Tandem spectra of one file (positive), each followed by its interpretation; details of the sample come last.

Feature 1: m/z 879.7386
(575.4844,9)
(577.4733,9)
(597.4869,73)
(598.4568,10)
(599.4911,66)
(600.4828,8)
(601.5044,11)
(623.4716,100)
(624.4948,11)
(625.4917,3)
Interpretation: Composition C55H100NaO6+; not identified further. Another ion of the same compound would help confirm this. Observed at 27.8 min.

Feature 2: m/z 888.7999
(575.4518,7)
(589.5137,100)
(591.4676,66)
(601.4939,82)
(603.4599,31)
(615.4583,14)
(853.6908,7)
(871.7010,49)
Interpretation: Ion formula probably C56H106NO6+. Some main peaks are unassigned, so the spectrum may be mixed. Observed at 27.9 min.

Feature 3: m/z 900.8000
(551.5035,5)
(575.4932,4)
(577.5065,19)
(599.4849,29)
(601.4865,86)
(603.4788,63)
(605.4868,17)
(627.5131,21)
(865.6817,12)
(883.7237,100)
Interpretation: Ion formula probably C57H106NO6+. A better scan would help confirm this. Some main peaks are unassigned, so the spectrum may be mixed. Observed at 27.8 min.

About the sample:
Source: Homo sapiens
MS platform: LTQ Velos ETD
Run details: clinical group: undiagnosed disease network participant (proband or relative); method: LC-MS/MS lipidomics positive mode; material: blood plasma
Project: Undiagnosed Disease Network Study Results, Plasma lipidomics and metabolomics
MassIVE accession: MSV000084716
